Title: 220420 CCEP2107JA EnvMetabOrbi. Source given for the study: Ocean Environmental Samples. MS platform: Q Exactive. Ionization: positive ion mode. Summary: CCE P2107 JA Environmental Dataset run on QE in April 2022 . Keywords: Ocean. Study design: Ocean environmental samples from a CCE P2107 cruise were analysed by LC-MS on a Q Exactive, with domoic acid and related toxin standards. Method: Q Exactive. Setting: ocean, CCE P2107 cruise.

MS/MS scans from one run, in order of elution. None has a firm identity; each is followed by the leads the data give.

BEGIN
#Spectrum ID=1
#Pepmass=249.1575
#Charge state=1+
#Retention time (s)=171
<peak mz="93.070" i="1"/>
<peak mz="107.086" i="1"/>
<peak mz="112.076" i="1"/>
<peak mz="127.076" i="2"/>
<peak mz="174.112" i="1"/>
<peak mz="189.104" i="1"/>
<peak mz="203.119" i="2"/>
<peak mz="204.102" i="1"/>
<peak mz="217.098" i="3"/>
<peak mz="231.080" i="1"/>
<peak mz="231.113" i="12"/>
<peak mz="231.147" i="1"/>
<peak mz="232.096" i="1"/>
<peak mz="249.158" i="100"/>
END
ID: The ion is C12H22N2NaO2+. Another ion of the same compound would help confirm this.

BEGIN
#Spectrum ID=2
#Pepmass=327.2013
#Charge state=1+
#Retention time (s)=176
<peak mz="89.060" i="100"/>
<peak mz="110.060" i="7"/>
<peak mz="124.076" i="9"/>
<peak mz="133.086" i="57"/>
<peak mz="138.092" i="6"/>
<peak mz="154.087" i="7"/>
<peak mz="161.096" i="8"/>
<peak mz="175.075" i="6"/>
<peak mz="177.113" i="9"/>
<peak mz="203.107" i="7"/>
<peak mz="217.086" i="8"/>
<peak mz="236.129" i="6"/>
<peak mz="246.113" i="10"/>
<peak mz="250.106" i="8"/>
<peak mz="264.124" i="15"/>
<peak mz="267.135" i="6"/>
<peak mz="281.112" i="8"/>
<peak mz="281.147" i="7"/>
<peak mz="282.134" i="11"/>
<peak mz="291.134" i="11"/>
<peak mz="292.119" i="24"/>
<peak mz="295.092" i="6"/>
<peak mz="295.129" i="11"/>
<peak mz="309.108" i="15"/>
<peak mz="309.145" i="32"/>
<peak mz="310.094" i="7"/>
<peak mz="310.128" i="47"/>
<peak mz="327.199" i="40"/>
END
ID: Tentative composition C14H31O8+. Another ion of the same compound would help confirm this.

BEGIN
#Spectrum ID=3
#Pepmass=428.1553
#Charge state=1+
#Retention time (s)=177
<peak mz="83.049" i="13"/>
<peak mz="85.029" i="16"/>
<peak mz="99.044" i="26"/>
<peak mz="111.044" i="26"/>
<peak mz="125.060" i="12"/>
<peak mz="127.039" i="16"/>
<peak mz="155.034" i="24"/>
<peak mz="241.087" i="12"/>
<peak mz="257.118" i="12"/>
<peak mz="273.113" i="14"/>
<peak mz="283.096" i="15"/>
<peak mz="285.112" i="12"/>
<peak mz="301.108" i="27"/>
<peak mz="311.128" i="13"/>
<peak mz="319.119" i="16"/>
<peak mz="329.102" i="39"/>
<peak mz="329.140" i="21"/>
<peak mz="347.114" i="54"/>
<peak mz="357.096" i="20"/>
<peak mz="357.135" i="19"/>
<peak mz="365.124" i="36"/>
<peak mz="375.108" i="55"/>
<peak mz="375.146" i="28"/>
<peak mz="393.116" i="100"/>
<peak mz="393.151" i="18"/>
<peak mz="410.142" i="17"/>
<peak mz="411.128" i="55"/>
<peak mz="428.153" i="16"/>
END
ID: Ion C19H26NO10+, likely [M+NH4]+ of C19H22O10; structure open.
Peak formulas, by exact mass: 83.049 C5H7O+; 85.029 C4H5O2+; 99.044 C5H7O2+; 111.044 C6H7O2+; 125.060 C7H9O2+; 127.039 C6H7O3+; 155.034 C7H7O4+; 257.118 C16H17O3+ (C3H9NO7 lost); 273.113 C16H17O4+ (C3H9NO6 lost); 283.096 C17H15O4+ (C2H11NO6 lost); 285.112 C17H17O4+ (C2H9NO6 lost); 301.108 C17H17O5+ (C2H9NO5 lost); 319.119 C17H19O6+ (C2H7NO4 lost); 329.102 C18H17O6+ (CH9NO4 lost); 347.114 C18H19O7+ (CH7NO3 lost); 365.124 C18H21O8+ (CH5NO2 lost); 375.108 C19H19O8+ (2 H2O + NH3 lost); 428.153 C19H26NO10+ (precursor)

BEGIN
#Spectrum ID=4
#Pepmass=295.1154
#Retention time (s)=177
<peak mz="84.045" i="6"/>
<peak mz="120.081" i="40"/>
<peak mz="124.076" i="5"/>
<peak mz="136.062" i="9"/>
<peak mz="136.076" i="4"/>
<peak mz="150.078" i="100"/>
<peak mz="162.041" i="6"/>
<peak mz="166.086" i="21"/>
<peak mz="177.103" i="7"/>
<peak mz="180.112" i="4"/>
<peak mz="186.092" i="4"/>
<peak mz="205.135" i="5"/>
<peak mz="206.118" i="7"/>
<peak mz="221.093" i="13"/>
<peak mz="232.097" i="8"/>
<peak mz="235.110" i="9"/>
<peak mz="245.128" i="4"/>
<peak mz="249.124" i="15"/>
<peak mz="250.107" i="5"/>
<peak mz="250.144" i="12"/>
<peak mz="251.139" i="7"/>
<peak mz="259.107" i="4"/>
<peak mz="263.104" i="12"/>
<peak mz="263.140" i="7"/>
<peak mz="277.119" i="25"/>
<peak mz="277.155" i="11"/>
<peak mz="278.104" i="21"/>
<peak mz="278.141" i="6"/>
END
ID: Fragments with one fitting formula: 166.086 C9H12NO2+, 162.041 C6H4N5O+, 150.078 C6H8N5+, 136.062 C5H6N5+, 120.081 C8H10N+, 84.045 C4H6NO+. Formula candidates: C11H15N6O4+ (47% of fragment height). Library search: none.

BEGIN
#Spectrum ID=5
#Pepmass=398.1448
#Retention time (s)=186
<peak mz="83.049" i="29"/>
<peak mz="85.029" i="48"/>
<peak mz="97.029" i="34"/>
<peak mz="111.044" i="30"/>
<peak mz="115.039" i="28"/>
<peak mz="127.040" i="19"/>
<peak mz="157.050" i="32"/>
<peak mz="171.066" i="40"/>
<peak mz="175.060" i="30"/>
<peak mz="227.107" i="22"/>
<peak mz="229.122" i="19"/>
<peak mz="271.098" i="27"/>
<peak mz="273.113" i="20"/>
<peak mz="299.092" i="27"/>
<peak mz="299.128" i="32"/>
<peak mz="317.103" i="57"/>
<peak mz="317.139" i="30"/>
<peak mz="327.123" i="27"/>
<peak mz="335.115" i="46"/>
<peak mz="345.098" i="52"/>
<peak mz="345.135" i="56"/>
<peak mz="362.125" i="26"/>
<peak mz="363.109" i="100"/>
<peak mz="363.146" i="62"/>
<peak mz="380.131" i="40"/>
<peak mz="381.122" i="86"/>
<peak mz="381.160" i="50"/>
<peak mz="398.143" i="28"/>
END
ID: Ion C18H24NO9+, likely [M+NH4]+ of C18H20O9; structure open.
Peak formulas, by exact mass: 83.049 C5H7O+; 85.029 C4H5O2+; 97.029 C5H5O2+; 111.044 C6H7O2+; 115.039 C5H7O3+; 127.040 C6H7O3+; 157.050 C7H9O4+; 171.066 C8H11O4+; 175.060 C7H11O5+; 227.107 C15H15O2+ (C3H9NO7 lost); 229.122 C15H17O2+ (C3H7NO7 lost); 271.098 C16H15O4+ (C2H9NO5 lost); 273.113 C16H17O4+ (C2H7NO5 lost); 299.092 C17H15O5+ (CH9NO4 lost); 317.103 C17H17O6+ (CH7NO3 lost); 345.098 C18H17O7+ (2 H2O + NH3 lost); 398.143 C18H24NO9+ (precursor)

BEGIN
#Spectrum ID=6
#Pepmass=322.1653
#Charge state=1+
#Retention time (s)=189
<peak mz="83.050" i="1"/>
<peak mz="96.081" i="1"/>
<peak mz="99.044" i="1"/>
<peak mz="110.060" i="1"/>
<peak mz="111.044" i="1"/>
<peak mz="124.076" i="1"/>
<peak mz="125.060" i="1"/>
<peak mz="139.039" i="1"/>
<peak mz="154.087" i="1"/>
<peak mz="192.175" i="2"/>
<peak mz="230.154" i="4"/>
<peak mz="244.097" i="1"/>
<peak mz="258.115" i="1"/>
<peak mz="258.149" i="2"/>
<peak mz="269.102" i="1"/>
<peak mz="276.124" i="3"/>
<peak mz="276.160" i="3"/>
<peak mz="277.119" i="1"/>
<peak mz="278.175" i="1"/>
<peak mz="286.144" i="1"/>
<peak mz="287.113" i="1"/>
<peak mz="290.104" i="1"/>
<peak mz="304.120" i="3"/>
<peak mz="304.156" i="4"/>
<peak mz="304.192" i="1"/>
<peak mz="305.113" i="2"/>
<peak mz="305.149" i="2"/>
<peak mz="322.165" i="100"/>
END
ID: Ion C17H24NO5+, likely [M+H]+ of C17H23NO5; structure open.
Peak formulas, by exact mass: 83.050 C5H7O+; 96.081 C6H10N+; 99.044 C5H7O2+; 110.060 C6H8NO+; 111.044 C6H7O2+; 124.076 C7H10NO+ (C10H14O4 lost); 125.060 C7H9O2+ (C10H15NO3 lost); 139.039 C7H7O3+ (C10H17NO2 lost); 154.087 C8H12NO2+ (C9H12O3 lost); 192.175 C13H22N+ (C4H2O5 lost); 230.154 C15H20NO+ (C2H4O4 lost); 244.097 C14H14NO3+ (C3H10O2 lost); 258.149 C16H20NO2+ (CH2O2 + H2O lost); 276.124 C15H18NO4+ (C2H6O lost); 276.160 C16H22NO3+ (CH2O2 lost); 278.175 C16H24NO3+ (CO2 lost); 286.144 C17H20NO3+ (2 H2O lost); 322.165 C17H24NO5+ (precursor)

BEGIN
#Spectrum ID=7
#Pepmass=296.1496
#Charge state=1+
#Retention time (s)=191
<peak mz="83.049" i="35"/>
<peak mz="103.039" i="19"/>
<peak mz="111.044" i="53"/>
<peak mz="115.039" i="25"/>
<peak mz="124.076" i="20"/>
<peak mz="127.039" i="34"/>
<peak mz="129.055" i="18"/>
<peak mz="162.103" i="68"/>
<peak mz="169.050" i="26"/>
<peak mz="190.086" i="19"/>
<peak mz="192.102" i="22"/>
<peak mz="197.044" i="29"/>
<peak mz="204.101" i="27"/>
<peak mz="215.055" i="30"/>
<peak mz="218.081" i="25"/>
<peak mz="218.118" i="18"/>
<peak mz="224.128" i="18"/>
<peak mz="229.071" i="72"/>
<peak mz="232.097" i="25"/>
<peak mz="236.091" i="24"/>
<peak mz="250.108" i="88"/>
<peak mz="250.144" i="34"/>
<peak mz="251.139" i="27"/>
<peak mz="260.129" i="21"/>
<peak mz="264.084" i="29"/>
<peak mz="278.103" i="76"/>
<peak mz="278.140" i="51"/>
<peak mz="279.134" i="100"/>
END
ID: Mass differences fit H2O to 278.140, 2 H2O to 260.129, CH2O2 to 250.144, C2H6O to 250.108. Fragments with one fitting formula: 169.050 C8H9O4+, 162.103 C9H12N3+, 129.055 C6H9O3+, 127.039 C6H7O3+, 124.076 C7H10NO+, 115.039 C5H7O3+, 111.044 C6H7O2+, 103.039 C4H7O3+, 83.049 C5H7O+. No confident formula. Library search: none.

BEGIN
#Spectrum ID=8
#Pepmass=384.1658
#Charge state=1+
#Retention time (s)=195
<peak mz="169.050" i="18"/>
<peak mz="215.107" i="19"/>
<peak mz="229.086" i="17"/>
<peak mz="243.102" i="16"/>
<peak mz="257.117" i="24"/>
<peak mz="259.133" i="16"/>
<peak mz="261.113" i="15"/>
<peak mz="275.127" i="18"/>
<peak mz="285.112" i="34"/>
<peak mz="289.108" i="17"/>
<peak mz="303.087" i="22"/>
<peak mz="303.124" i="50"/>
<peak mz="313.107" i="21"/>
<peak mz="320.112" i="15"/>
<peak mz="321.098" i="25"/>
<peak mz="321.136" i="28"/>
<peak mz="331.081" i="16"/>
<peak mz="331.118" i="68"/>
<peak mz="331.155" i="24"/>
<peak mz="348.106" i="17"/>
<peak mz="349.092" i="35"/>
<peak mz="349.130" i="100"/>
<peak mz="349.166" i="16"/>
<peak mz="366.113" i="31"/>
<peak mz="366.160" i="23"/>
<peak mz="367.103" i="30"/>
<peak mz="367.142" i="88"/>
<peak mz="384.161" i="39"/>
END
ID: Ion C18H26NO8+, likely [M+NH4]+ of C18H22O8; structure open.

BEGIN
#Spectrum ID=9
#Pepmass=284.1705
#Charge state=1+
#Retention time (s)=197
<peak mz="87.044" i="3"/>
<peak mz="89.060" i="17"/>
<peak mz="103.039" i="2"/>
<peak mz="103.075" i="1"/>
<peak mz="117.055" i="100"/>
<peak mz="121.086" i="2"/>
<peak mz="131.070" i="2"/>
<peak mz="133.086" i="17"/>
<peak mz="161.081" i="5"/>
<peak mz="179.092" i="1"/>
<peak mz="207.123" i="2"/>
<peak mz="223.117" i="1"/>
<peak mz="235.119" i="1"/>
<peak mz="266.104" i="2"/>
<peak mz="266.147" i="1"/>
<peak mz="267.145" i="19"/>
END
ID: [M+NH4]+ of C11H22O7; best candidate, uncertain: COC(=O)COCCOCCOCCOCCO. Likely class: Carboxylic acids and derivatives.
Peak formulas, by exact mass: 89.060 C4H9O2+ (C7H17NO5 lost); 117.055 C5H9O3+ (C6H17NO4 lost); 133.086 C6H13O3+ (C5H13NO4 lost); 267.145 C11H23O7+ (NH3 lost)
Ranked candidates for C11H22O7 [M+NH4]+: 0.69 COC(=O)COCCOCCOCCOCCO; 0.31 other

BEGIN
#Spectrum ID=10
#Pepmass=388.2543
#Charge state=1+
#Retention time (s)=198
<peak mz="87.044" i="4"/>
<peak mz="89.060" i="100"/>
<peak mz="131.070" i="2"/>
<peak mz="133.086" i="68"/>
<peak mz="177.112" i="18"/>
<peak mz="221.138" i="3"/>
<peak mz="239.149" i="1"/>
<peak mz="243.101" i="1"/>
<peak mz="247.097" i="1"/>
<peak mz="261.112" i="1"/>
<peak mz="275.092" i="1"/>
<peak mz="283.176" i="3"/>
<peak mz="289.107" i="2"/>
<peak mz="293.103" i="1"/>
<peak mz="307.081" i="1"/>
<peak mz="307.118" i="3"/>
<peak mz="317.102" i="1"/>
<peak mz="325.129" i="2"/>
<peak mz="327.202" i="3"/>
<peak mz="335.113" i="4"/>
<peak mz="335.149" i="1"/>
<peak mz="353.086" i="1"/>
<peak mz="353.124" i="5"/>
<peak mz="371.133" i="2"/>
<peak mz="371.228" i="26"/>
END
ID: Likely Octaethylene glycol, OCCOCCOCCOCCOCCOCCOCCOCCO (C16H34O9, [M+NH4]+).
Peak formulas, by exact mass: 87.044 C4H7O2+; 89.060 C4H9O2+; 133.086 C6H13O3+; 177.112 C8H17O4+; 371.228 C16H35O9+ (NH3 lost)
Ranked candidates for C16H34O9 [M+NH4]+: 0.90 Octaethylene glycol, OCCOCCOCCOCCOCCOCCOCCOCCO; 0.10 other

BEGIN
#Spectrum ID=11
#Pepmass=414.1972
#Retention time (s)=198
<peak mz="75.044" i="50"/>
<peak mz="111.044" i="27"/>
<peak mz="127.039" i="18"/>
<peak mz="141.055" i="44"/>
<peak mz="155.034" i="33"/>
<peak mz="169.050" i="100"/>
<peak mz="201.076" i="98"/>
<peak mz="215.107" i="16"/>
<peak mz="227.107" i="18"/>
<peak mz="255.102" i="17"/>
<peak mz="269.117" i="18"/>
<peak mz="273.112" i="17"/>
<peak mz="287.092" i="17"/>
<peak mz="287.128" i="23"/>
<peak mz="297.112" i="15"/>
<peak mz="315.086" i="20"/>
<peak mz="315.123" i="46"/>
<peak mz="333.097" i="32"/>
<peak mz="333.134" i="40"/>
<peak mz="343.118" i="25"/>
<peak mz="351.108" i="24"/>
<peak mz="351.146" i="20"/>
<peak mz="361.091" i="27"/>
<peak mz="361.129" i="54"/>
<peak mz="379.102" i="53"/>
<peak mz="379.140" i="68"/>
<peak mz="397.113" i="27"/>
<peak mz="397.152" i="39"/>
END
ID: Fragments with one fitting formula: 169.050 C8H9O4+, 155.034 C7H7O4+, 141.055 C7H9O3+, 127.039 C6H7O3+, 111.044 C6H7O2+, 75.044 C3H7O2+. No confident formula. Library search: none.

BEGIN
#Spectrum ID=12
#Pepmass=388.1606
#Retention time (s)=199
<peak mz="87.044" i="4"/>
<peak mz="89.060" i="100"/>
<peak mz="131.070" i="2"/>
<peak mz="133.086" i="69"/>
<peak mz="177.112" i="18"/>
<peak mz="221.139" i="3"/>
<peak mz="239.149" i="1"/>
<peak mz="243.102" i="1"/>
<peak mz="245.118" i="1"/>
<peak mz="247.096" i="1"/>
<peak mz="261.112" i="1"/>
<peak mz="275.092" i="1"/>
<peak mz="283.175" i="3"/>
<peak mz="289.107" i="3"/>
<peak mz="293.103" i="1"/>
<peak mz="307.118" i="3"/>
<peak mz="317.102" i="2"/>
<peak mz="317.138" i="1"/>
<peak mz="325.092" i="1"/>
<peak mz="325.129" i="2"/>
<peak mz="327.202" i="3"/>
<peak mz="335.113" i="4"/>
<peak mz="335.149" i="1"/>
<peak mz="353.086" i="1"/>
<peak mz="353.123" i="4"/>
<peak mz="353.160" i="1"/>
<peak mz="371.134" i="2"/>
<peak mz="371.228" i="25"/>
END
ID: Ion C17H26NO9+, likely [M+NH4]+ of C17H22O9; structure open.
Peak formulas, by exact mass: 87.044 C4H7O2+; 89.060 C4H9O2+; 133.086 C6H13O3+; 177.112 C8H17O4+; 353.123 C17H21O8+ (H2O + NH3 lost)

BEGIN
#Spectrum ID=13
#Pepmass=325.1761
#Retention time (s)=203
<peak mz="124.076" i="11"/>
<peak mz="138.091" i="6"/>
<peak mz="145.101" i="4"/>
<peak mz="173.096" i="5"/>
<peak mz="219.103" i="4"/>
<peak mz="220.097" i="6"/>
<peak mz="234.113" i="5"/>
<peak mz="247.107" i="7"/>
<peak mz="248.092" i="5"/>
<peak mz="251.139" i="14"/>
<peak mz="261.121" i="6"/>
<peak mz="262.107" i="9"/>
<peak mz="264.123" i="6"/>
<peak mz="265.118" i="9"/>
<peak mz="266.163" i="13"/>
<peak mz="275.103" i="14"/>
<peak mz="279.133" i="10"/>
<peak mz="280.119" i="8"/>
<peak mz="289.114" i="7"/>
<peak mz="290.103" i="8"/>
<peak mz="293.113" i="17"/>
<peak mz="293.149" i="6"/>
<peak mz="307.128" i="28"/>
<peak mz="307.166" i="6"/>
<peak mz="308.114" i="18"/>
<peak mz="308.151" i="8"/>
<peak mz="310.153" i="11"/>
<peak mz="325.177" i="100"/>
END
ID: Tentative composition C16H25N2O5+.
Peak formulas, by exact mass: 124.076 C7H10NO+; 138.091 C8H12NO+ (C8H13NO4 lost); 145.101 C11H13+ (C5H12N2O5 lost); 173.096 C12H13O+ (C4H12N2O4 lost); 219.103 C13H15O3+ (C3H10N2O2 lost); 220.097 C12H14NO3+ (C4H11NO2 lost); 234.113 C13H16NO3+ (C3H9NO2 lost); 247.107 C13H15N2O3+ (C3H10O2 lost); 248.092 C13H14NO4+ (C3H11NO lost); 251.139 C13H19N2O3+ (C3H6O2 lost); 262.107 C14H16NO4+ (C2H9NO lost); 264.123 C14H18NO4+ (C2H7NO lost); 265.118 C13H17N2O4+ (C3H8O lost); 266.163 C14H22N2O3+•; 280.119 C14H18NO5+ (C2H7N lost); 293.149 C15H21N2O4+ (CH4O lost); 307.166 C16H23N2O4+ (H2O lost); 310.153 C15H22N2O5+•; 325.177 C16H25N2O5+ (precursor)

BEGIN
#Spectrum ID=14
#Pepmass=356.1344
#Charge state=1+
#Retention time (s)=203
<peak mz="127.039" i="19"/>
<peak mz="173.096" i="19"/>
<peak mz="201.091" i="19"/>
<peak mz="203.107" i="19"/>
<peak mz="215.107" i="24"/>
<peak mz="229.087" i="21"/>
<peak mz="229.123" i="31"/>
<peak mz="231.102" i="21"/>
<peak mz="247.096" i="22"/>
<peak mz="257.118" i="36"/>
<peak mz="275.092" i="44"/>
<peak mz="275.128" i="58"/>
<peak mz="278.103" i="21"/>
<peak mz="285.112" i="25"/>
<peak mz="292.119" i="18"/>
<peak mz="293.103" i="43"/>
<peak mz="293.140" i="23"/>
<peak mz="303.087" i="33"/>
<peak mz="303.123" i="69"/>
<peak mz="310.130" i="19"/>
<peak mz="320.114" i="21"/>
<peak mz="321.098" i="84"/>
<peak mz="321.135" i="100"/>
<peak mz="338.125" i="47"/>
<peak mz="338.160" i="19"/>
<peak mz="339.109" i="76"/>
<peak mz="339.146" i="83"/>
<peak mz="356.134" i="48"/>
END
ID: The ion is C16H22NO8+.
Peak formulas, by exact mass: 127.039 C6H7O3+; 173.096 C12H13O+ (C4H9NO7 lost); 201.091 C13H13O2+ (C3H9NO6 lost); 203.107 C13H15O2+ (C3H7NO6 lost); 215.107 C14H15O2+ (C2H7NO6 lost); 229.123 C15H17O2+ (CH5NO6 lost); 231.102 C14H15O3+ (C2H7NO5 lost); 247.096 C14H15O4+ (C2H7NO4 lost); 275.092 C15H15O5+ (CH7NO3 lost); 278.103 C14H16NO5+ (C2H6O3 lost); 292.119 C15H18NO5+ (CH2O2 + H2O lost); 293.103 C15H17O6+ (CH5NO2 lost); 303.087 C16H15O6+ (2 H2O + NH3 lost); 310.130 C15H20NO6+ (CH2O2 lost); 320.114 C16H18NO6+ (2 H2O lost); 321.098 C16H17O7+ (H2O + NH3 lost); 338.125 C16H20NO7+ (H2O lost); 356.134 C16H22NO8+ (precursor)

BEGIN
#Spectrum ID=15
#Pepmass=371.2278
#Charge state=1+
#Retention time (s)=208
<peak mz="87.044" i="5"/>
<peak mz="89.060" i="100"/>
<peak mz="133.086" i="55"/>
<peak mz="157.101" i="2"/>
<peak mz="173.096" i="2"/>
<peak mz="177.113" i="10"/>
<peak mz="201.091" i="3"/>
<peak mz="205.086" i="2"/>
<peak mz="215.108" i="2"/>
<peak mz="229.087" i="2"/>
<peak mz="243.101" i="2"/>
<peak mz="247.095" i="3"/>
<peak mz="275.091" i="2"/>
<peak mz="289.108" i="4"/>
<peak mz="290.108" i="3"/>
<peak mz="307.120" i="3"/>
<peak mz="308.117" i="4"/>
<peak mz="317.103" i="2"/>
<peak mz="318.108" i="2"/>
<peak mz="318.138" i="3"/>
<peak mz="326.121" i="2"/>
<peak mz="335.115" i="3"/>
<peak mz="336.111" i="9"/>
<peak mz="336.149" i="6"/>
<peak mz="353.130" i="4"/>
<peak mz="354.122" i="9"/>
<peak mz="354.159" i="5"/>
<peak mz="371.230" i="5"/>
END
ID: [M+H]+ of C16H34O9; best candidate, uncertain: Octaethylene glycol, OCCOCCOCCOCCOCCOCCOCCOCCO.
Peak formulas, by exact mass: 87.044 C4H7O2+; 89.060 C4H9O2+; 133.086 C6H13O3+; 177.113 C8H17O4+ (C8H18O5 lost); 371.230 C16H35O9+ (precursor)
Ranked candidates for C16H34O9 [M+H]+: 0.65 Octaethylene glycol, OCCOCCOCCOCCOCCOCCOCCOCCO; 0.35 other

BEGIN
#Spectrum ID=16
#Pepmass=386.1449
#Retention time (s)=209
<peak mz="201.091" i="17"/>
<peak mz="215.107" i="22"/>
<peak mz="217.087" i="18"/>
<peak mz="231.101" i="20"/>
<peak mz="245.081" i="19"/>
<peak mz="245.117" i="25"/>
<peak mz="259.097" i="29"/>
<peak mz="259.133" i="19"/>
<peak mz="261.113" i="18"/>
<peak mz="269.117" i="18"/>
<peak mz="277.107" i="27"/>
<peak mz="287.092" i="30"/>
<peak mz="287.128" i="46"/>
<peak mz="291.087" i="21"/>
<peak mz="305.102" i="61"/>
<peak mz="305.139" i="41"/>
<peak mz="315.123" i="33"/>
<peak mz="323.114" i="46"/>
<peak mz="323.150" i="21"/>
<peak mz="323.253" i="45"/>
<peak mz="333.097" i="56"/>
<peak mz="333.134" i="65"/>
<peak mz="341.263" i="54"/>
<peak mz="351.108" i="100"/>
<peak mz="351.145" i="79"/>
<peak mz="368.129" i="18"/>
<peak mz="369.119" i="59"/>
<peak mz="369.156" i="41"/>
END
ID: Ion C17H24NO9+, likely [M+NH4]+ of C17H20O9; structure open.
Peak formulas, by exact mass: 201.091 C13H13O2+ (C4H11NO7 lost); 215.107 C14H15O2+ (C3H9NO7 lost); 217.087 C13H13O3+ (C4H11NO6 lost); 231.101 C14H15O3+ (C3H9NO6 lost); 245.081 C14H13O4+ (C3H11NO5 lost); 245.117 C15H17O3+ (C2H7NO6 lost); 259.097 C15H15O4+ (C2H9NO5 lost); 259.133 C16H19O3+ (CH5NO6 lost); 261.113 C15H17O4+ (C2H7NO5 lost); 277.107 C15H17O5+ (C2H7NO4 lost); 287.092 C16H15O5+ (CH9NO4 lost); 291.087 C15H15O6+ (C2H9NO3 lost); 305.102 C16H17O6+ (CH7NO3 lost); 323.114 C16H19O7+ (CH5NO2 lost); 333.097 C17H17O7+ (2 H2O + NH3 lost); 351.108 C17H19O8+ (H2O + NH3 lost); 369.119 C17H21O9+ (NH3 lost)

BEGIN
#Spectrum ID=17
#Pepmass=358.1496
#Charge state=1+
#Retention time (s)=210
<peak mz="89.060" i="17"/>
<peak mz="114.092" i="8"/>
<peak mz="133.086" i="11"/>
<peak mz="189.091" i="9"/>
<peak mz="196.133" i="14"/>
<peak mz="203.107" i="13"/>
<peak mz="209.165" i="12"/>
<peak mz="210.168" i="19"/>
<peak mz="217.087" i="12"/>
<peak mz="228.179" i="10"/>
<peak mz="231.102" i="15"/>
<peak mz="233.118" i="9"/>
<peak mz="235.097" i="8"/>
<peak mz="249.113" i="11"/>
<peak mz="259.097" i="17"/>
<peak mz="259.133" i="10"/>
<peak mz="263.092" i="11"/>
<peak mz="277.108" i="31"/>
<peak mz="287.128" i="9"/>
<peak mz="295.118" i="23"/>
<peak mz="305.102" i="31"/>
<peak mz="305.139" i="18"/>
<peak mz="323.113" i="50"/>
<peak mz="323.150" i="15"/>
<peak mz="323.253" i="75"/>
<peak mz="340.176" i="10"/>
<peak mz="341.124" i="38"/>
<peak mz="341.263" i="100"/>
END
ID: Ion C16H24NO8+, likely [M+NH4]+ of C16H20O8; structure open.
Peak formulas, by exact mass: 89.060 C4H9O2+; 133.086 C6H13O3+; 189.091 C12H13O2+ (C4H11NO6 lost); 196.133 C11H18NO2+ (C5H6O6 lost); 203.107 C13H15O2+ (C3H9NO6 lost); 217.087 C13H13O3+ (C3H11NO5 lost); 231.102 C14H15O3+ (C2H9NO5 lost); 233.118 C14H17O3+ (C2H7NO5 lost); 235.097 C13H15O4+ (C3H9NO4 lost); 249.113 C14H17O4+ (C2H7NO4 lost); 259.097 C15H15O4+ (CH9NO4 lost); 263.092 C14H15O5+ (C2H9NO3 lost); 277.108 C15H17O5+ (CH7NO3 lost); 295.118 C15H19O6+ (CH5NO2 lost); 305.102 C16H17O6+ (2 H2O + NH3 lost); 323.113 C16H19O7+ (H2O + NH3 lost); 341.124 C16H21O8+ (NH3 lost)

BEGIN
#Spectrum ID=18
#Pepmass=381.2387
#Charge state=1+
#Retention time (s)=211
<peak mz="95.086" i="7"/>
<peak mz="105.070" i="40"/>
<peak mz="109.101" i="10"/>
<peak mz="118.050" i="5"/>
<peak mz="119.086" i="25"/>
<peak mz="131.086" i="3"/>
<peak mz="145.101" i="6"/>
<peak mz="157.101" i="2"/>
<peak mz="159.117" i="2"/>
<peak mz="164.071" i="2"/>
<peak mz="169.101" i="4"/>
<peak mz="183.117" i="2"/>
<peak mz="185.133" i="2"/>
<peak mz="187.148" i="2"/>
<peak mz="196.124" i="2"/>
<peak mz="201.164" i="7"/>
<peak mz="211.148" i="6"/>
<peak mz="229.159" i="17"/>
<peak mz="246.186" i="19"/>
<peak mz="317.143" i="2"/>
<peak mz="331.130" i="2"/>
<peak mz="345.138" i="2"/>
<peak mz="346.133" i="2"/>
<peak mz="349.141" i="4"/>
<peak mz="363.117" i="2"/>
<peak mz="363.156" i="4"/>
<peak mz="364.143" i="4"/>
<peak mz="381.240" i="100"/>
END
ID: Fragments with one fitting formula: 169.101 C13H13+, 145.101 C11H13+, 131.086 C10H11+, 119.086 C9H11+, 118.050 C4H8NO3+, 109.101 C8H13+, 105.070 C8H9+, 95.086 C7H11+. Formula candidates: C20H33N2O5+ (78% of fragment height). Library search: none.

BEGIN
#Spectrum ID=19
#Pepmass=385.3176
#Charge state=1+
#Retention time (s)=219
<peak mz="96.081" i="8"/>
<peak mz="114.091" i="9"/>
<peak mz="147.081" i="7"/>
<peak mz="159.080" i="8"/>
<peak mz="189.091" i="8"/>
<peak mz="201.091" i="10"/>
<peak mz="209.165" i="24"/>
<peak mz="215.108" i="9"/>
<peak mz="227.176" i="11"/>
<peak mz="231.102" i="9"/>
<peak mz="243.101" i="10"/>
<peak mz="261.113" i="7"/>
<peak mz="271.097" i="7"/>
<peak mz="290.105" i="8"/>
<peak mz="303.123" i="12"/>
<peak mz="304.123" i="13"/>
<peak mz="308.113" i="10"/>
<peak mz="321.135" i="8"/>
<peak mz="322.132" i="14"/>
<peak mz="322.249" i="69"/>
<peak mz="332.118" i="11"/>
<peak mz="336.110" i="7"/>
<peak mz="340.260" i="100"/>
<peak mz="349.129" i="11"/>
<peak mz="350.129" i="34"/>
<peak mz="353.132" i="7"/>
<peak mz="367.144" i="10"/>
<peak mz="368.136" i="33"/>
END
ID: Mass differences fit C2H7N to 340.260. Fragments with one fitting formula: 114.091 C6H12NO+, 96.081 C6H10N+. No confident formula. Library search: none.
